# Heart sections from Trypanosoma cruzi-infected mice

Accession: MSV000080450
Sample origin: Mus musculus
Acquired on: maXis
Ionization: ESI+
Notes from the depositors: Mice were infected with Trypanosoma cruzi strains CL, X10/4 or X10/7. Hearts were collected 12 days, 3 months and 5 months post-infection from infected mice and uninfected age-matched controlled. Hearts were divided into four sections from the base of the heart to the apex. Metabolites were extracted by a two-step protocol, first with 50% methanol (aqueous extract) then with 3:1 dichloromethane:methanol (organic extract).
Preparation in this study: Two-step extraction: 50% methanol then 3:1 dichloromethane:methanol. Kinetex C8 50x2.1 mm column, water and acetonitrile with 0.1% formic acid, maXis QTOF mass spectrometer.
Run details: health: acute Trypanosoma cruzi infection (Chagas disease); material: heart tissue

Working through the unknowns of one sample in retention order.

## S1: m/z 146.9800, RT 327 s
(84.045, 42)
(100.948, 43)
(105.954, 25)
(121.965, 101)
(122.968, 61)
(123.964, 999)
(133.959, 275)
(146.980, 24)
Likely inorganic or metal-containing ion.

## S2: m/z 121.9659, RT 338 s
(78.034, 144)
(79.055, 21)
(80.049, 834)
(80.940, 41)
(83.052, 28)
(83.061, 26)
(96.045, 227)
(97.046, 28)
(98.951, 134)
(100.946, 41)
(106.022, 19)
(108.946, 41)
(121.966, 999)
Likely inorganic or metal-containing ion. A better scan would help confirm this.

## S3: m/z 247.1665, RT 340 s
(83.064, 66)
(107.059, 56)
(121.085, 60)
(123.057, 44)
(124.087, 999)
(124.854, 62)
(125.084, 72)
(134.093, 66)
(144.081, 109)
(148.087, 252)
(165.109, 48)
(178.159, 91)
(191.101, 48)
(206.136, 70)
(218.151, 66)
The ion is C12H19N6+. A better scan would help confirm this.
Assigned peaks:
  107.059 = C6H7N2+ (C6H12N4 lost)
  124.087 = C6H10N3+ (C6H9N3 lost)
  148.087 = C8H10N3+ (C4H9N3 lost)

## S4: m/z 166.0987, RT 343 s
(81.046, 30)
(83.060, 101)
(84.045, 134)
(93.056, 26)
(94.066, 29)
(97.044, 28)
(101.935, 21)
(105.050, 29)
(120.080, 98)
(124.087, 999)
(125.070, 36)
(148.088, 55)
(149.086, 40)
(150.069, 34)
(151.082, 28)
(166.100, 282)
Likely formula C8H11N3O ([M+H]+, ion C8H12N3O+).
Assigned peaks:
  83.060 = C4H7N2+ (C4H5NO lost)
  84.045 = C4H6NO+ (C4H6N2 lost)
  124.087 = C6H10N3+ (C2H2O lost)
  148.088 = C8H10N3+ (H2O lost)

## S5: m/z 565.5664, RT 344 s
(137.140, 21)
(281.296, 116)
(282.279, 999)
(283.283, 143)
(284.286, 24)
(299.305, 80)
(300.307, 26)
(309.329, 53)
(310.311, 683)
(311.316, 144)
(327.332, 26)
Likely N-[2-(hexadecanoylamino)ethyl]octadecanamide, CCCCCCCCCCCCCCCCCC(=O)NCCNC(=O)CCCCCCCCCCCCCCC or a close isomer (C36H72N2O2, [M+H]+).
Ranked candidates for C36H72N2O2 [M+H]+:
  0.72 N-[2-(hexadecanoylamino)ethyl]octadecanamide, CCCCCCCCCCCCCCCCCC(=O)NCCNC(=O)CCCCCCCCCCCCCCC
  0.28 not listed
Assigned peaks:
  281.296 = C18H37N2+
  282.279 = C18H36NO+
  299.305 = C18H39N2O+
  309.329 = C20H41N2+
  310.311 = C20H40NO+

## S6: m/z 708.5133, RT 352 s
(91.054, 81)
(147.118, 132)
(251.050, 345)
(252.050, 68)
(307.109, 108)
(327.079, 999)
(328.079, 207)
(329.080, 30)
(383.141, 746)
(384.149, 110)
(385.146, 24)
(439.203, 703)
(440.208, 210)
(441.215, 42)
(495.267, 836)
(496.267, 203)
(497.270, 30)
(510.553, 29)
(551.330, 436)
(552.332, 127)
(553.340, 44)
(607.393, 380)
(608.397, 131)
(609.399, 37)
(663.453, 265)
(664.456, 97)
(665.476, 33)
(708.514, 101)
Precursor loses C2H7N to 663.453. Small ions: 147.118 C11H15+, 91.054 C7H7+.

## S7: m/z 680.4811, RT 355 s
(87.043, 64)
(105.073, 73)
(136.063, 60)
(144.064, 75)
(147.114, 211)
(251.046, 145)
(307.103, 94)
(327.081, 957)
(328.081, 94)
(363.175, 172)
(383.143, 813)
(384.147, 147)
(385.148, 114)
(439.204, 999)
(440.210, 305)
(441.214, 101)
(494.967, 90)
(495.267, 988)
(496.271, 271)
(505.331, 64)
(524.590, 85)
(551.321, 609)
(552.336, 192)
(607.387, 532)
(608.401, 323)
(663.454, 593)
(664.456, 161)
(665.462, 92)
[M+NH4]+ of C42H63O4P; best candidate, uncertain: Tris(2,4-di-tert-butylphenyl)phosphate, CC(C)(C)c1ccc(OP(=O)(Oc2ccc(C(C)(C)C)cc2C(C)(C)C)Oc2ccc(C(C)(C)C)cc2C(C)(C)C)c(C(C)(C)C)c1. Class: Organic phosphoric acids and derivatives.
Ranked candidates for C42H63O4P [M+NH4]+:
  0.62 Tris(2,4-di-tert-butylphenyl)phosphate, CC(C)(C)c1ccc(OP(=O)(Oc2ccc(C(C)(C)C)cc2C(C)(C)C)Oc2ccc(C(C)(C)C)cc2C(C)(C)C)c(C(C)(C)C)c1
  0.38 not listed
Assigned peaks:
  251.046 = C12H12O4P+
  383.143 = C22H24O4P+
  439.204 = C26H32O4P+
  495.267 = C30H40O4P+ (C12H27N lost)
  607.387 = C38H56O4P+ (C4H11N lost)
  663.454 = C42H64O4P+ (NH3 lost)

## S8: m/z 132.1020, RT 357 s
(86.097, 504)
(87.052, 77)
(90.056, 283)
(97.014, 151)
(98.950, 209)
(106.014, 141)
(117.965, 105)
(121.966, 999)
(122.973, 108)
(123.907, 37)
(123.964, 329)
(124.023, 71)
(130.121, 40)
The ion is C6H14NO2+. A better scan would help confirm this. Some main peaks are unassigned, so the spectrum may be mixed.

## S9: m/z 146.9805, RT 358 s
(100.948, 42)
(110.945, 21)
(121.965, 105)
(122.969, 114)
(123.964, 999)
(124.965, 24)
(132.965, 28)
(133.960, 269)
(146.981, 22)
Likely inorganic or metal-containing ion.

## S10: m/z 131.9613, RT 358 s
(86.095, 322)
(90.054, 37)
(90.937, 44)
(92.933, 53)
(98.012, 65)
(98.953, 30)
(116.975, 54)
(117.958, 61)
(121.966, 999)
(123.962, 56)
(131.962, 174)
Likely inorganic or metal-containing ion. A better scan would help confirm this.

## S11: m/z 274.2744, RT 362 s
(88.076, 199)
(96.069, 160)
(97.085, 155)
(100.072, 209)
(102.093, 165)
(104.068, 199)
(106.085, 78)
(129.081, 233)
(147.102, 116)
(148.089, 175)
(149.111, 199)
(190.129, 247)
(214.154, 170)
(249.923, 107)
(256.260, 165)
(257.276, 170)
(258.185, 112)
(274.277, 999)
Tentative composition C16H36NO2+. Some main peaks are unassigned, so the spectrum may be mixed.

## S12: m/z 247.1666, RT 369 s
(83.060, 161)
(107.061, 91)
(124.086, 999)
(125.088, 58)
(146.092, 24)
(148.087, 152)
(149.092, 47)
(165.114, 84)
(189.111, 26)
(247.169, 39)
Tentative composition C12H19N6+.
Assigned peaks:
  83.060 = C4H7N2+ (C8H12N4 lost)
  107.061 = C6H7N2+ (C6H12N4 lost)
  124.086 = C6H10N3+ (C6H9N3 lost)
  148.087 = C8H10N3+ (C4H9N3 lost)
  165.114 = C8H13N4+ (C4H6N2 lost)
  247.169 = C12H19N6+ precursor

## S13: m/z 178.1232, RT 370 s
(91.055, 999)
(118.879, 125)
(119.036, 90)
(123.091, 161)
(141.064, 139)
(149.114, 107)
Tentative composition C11H16NO+.
Assigned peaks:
  91.055 = C7H7+ (C4H9NO lost)

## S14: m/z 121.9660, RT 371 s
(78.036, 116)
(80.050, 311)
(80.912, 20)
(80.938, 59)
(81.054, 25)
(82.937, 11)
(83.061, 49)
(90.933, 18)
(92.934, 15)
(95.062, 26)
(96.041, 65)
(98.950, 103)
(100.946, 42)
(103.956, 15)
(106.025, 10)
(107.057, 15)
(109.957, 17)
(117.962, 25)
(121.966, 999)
Likely inorganic or metal-containing ion. A better scan would help confirm this.

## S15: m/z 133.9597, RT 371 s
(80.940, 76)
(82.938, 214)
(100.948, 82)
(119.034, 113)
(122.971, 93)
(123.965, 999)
Likely inorganic or metal-containing ion. A better scan would help confirm this.
